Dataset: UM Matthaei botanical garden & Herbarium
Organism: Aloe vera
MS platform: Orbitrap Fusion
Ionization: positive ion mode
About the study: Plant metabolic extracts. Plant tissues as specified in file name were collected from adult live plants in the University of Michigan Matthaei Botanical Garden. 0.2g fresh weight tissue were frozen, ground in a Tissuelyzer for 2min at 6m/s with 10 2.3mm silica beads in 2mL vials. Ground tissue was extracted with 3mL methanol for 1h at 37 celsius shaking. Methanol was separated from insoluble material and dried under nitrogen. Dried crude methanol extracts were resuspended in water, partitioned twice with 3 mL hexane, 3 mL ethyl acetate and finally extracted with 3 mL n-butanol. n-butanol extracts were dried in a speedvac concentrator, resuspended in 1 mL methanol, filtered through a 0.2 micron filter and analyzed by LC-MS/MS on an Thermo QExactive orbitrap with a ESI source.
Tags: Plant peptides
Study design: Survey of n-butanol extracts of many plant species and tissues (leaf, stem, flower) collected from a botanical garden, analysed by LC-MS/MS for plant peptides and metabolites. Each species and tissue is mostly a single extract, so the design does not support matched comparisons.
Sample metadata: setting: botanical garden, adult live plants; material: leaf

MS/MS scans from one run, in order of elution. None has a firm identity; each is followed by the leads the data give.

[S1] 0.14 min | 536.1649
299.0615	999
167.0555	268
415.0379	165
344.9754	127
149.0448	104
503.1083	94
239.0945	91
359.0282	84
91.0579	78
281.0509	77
Likely siloxane background ion. Confidence 0.95.

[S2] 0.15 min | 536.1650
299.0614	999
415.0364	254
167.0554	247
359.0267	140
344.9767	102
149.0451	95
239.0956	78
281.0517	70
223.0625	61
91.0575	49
Likely siloxane background ion. Confidence 0.95.

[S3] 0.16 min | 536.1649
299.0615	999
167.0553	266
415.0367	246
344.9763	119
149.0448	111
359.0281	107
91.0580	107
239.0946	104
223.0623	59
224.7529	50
Likely siloxane background ion. Confidence 0.95.

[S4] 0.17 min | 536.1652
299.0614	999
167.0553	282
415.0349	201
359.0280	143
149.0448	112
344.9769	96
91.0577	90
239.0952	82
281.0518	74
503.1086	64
Likely siloxane background ion. Confidence 0.95.

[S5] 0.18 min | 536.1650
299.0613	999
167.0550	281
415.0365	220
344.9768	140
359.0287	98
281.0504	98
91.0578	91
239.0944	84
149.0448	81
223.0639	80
Likely siloxane background ion. Confidence 0.95.

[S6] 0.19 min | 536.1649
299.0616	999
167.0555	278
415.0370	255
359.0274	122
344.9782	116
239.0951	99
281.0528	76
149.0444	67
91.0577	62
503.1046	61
Likely siloxane background ion. Confidence 0.95.

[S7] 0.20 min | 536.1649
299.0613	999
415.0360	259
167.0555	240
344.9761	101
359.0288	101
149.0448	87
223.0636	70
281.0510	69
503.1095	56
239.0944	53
Likely siloxane background ion. Confidence 0.95.

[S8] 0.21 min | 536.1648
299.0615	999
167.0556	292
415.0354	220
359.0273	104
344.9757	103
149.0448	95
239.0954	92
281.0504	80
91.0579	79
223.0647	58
Likely siloxane background ion. Confidence 0.95.

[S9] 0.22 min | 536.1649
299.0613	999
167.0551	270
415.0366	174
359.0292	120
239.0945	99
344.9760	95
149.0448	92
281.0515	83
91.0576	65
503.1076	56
Likely siloxane background ion. Confidence 0.95.

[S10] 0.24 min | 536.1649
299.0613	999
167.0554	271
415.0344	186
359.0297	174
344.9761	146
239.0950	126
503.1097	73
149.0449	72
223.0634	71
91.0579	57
Likely siloxane background ion. Confidence 0.95.

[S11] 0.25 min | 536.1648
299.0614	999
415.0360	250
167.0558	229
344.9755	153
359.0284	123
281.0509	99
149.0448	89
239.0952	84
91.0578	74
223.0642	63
Likely siloxane background ion. Confidence 0.95.

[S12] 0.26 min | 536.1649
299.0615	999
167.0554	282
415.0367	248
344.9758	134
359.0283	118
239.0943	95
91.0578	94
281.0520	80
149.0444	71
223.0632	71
Likely siloxane background ion. Confidence 0.95.

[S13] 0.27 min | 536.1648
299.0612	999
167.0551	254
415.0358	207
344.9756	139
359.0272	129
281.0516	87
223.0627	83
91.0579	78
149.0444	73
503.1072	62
Likely siloxane background ion. Confidence 0.95.

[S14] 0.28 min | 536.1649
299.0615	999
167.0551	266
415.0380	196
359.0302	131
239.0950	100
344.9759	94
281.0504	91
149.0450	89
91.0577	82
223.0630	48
Likely siloxane background ion. Confidence 0.95.

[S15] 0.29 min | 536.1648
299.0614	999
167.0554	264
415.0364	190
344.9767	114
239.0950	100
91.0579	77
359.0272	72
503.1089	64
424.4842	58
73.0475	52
Likely siloxane background ion. Confidence 0.95.

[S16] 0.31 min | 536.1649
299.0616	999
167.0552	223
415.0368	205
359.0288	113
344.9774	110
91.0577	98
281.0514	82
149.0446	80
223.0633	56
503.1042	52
Likely siloxane background ion. Confidence 0.95.

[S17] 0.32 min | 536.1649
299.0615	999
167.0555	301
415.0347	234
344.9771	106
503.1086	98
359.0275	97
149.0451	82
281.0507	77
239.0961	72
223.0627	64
Likely siloxane background ion. Confidence 0.95.

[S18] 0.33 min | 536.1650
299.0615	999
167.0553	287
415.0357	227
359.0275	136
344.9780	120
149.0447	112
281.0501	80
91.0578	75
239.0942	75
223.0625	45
Likely siloxane background ion. Confidence 0.95.

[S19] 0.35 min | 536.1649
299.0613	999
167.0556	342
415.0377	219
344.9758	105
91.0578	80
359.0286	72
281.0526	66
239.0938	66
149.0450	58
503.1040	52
Likely siloxane background ion. Confidence 0.95.

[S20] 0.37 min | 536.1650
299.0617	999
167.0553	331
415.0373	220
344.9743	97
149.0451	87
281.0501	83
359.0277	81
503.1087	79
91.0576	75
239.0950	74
Likely siloxane background ion. Confidence 0.95.

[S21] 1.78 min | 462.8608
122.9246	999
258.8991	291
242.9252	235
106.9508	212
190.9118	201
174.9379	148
Likely inorganic or metal-containing ion. Confidence 0.80.

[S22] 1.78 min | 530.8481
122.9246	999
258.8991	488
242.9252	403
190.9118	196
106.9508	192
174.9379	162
Likely inorganic or metal-containing ion. Confidence 0.80.

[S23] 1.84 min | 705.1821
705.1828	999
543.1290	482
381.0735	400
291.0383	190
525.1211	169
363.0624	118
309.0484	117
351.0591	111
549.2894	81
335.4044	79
The ion is C27H38NaO20+. A better scan would help confirm this.

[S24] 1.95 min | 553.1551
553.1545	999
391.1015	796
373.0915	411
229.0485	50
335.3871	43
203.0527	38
Ion formula probably C25H29O14+. Confidence 0.65.
Annotated peaks: 373.0915 = C19H17O8+ | 391.1015 = C19H19O9+ | 553.1545 = C25H29O14+ (precursor)

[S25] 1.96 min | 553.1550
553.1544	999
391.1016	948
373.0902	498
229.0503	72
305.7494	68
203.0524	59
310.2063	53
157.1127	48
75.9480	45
Ion formula probably C25H29O14+. Confidence 0.65.
Annotated peaks: 229.0503 = C13H9O4+ | 373.0902 = C19H17O8+ | 391.1016 = C19H19O9+ | 553.1544 = C25H29O14+ (precursor)

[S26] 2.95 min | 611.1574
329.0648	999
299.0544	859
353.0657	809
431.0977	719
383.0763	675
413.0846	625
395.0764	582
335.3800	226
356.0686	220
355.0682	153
Ion formula probably C27H31O16+. A better scan would help confirm this. Confidence 0.83.
Annotated peaks: 299.0544 = C16H11O6+ | 329.0648 = C17H13O7+ | 353.0657 = C19H13O7+ | 383.0763 = C20H15O8+ | 431.0977 = C21H19O10+

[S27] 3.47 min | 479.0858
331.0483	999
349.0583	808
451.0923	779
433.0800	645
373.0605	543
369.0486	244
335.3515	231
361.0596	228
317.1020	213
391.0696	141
Likely iron adduct ion: FeC17H27O12+. Confidence 0.61.

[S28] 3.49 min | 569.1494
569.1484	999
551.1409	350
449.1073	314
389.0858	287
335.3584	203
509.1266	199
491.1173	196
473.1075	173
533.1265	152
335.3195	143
Ion formula probably C25H29O15+. Confidence 0.73.
Structure candidates for C25H28O15 [M+H]+, most likely first: O=c1c2cc(C3OC(CO)C(O)C(O)C3O)c(O)cc2oc2cc(O)c(C3OC(CO)C(O)C(O)C3O)c(O)c12: 0.28 | none of these: 0.72
Annotated peaks: 389.0858 = C19H17O9+ | 449.1073 = C21H21O11+ | 473.1075 = C23H21O11+ loss of C2H8O4 | 491.1173 = C23H23O12+ loss of C2H6O3 | 551.1409 = C25H27O14+ loss of H2O | 569.1484 = C25H29O15+ (precursor)

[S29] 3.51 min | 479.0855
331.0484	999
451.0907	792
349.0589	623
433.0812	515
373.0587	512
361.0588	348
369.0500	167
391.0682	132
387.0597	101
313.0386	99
Likely iron adduct ion: FeC17H27O12+. Confidence 0.61.

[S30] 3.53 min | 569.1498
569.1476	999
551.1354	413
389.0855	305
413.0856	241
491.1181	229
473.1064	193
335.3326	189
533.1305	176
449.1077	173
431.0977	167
Ion formula probably C25H29O15+. Confidence 0.61.
Structure candidates for C25H28O15 [M+H]+, most likely first: O=c1c2cc(C3OC(CO)C(O)C(O)C3O)c(O)cc2oc2cc(O)c(C3OC(CO)C(O)C(O)C3O)c(O)c12: 0.10 | O=c1c2ccc(O)cc2oc2c(C3OC(CO)C(O)C(O)C3O)c(O)c(C3OC(CO)C(O)C(O)C3O)c(O)c12: 0.06 | none of these: 0.84
Annotated peaks: 389.0855 = C19H17O9+ | 431.0977 = C21H19O10+ | 449.1077 = C21H21O11+ | 473.1064 = C23H21O11+ loss of C2H8O4 | 491.1181 = C23H23O12+ loss of C2H6O3 | 533.1305 = C25H25O13+ loss of 2 H2O | 569.1476 = C25H29O15+ (precursor)

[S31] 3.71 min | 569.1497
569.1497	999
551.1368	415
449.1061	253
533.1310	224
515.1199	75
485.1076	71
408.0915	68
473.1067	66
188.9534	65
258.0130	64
Ion formula probably C25H29O15+. Confidence 0.57.
Structure candidates for C25H28O15 [M+H]+, most likely first: COC1OC(c2c(O)c(C3OC(CO)C(O)C(O)C3O)c3oc4ccc(O)cc4c(=O)c3c2O)C(O)C(O)C1O: 0.30 | O=c1c2cc(C3OC(CO)C(O)C(O)C3O)c(O)cc2oc2cc(O)c(C3OC(CO)C(O)C(O)C3O)c(O)c12: 0.04 | none of these: 0.66
Annotated peaks: 408.0915 = C15H20O13+• | 449.1061 = C21H21O11+ | 473.1067 = C23H21O11+ loss of C2H8O4 | 485.1076 = C24H21O11+ loss of CH8O4 | 515.1199 = C25H23O12+ loss of 3 H2O | 533.1310 = C25H25O13+ loss of 2 H2O | 569.1497 = C25H29O15+ (precursor)

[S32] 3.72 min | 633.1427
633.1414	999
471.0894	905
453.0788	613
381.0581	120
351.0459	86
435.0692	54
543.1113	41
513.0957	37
[M+Na]+ of C27H30O16; a weak lead is Lutonarin, O=c1cc(-c2ccc(O)c(O)c2)oc2cc(OC3OC(CO)C(O)C(O)C3O)c(C3OC(CO)C(O)C(O)C3O)c(O)c12 or something close to it. Likely class: Flavonoids. Confidence 0.53.
Structure candidates for C27H30O16 [M+Na]+, most likely first: Lutonarin, O=c1cc(-c2ccc(O)c(O)c2)oc2cc(OC3OC(CO)C(O)C(O)C3O)c(C3OC(CO)C(O)C(O)C3O)c(O)c12: 0.20 | Meloside L, O=c1cc(-c2ccc(O)c(O)c2)oc2cc(O)c(C3OC(CO)C(O)C(O)C3OC3OC(CO)C(O)C(O)C3O)c(O)c12: 0.06 | 2''-O-Galactopyranosylorientin, O=c1cc(-c2ccc(O)c(O)c2)oc2c(C3OC(CO)C(O)C(O)C3OC3OC(CO)C(O)C(O)C3O)c(O)cc(O)c12: 0.04 | none of these: 0.70
Annotated peaks: 381.0581 = C18H14NaO8+ | 435.0692 = C21H16NaO9+ | 453.0788 = C21H18NaO10+ | 471.0894 = C21H20NaO11+ | 633.1414 = C27H30NaO16+ (precursor)

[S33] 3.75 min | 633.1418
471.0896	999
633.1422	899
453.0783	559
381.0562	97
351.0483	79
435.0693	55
[M+Na]+ of C27H30O16; a weak lead is Lutonarin, O=c1cc(-c2ccc(O)c(O)c2)oc2cc(OC3OC(CO)C(O)C(O)C3O)c(C3OC(CO)C(O)C(O)C3O)c(O)c12 or something close to it. Confidence 0.53.
Structure candidates for C27H30O16 [M+Na]+, most likely first: Lutonarin, O=c1cc(-c2ccc(O)c(O)c2)oc2cc(OC3OC(CO)C(O)C(O)C3O)c(C3OC(CO)C(O)C(O)C3O)c(O)c12: 0.20 | Meloside L, O=c1cc(-c2ccc(O)c(O)c2)oc2cc(O)c(C3OC(CO)C(O)C(O)C3OC3OC(CO)C(O)C(O)C3O)c(O)c12: 0.06 | 2''-O-Galactopyranosylorientin, O=c1cc(-c2ccc(O)c(O)c2)oc2c(C3OC(CO)C(O)C(O)C3OC3OC(CO)C(O)C(O)C3O)c(O)cc(O)c12: 0.04 | none of these: 0.70
Annotated peaks: 351.0483 = C17H12NaO7+ | 435.0693 = C21H16NaO9+ | 453.0783 = C21H18NaO10+ | 471.0896 = C21H20NaO11+ | 633.1422 = C27H30NaO16+ (precursor)

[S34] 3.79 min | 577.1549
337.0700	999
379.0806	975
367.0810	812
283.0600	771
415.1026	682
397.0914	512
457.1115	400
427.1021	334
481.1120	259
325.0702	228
[M+H-H2O]+ of C27H30O15; a weak lead is Saponarin, O=c1cc(-c2ccc(O)cc2)oc2cc(OC3OC(CO)C(O)C(O)C3O)c(C3OC(CO)C(O)C(O)C3O)c(O)c12 or something close to it. Likely class: Flavonoids. Confidence 0.68.
Structure candidates for C27H30O15 [M+H-H2O]+, most likely first: Saponarin, O=c1cc(-c2ccc(O)cc2)oc2cc(OC3OC(CO)C(O)C(O)C3O)c(C3OC(CO)C(O)C(O)C3O)c(O)c12: 0.68 | Meloside A, O=c1cc(-c2ccc(O)cc2)oc2cc(O)c(C3OC(CO)C(O)C(O)C3OC3OC(CO)C(O)C(O)C3O)c(O)c12: 0.09 | Isosaponarin, O=c1cc(-c2ccc(OC3OC(CO)C(O)C(O)C3O)cc2)oc2cc(O)c(C3OC(CO)C(O)C(O)C3O)c(O)c12: 0.04 | none of these: 0.19
Annotated peaks: 283.0600 = C16H11O5+ | 325.0702 = C18H13O6+ | 337.0700 = C19H13O6+ | 367.0810 = C20H15O7+ | 379.0806 = C21H15O7+ | 397.0914 = C21H17O8+ | 415.1026 = C21H19O9+ | 427.1021 = C22H19O9+ | 457.1115 = C23H21O10+ | 481.1120 = C25H21O10+ loss of C2H8O4
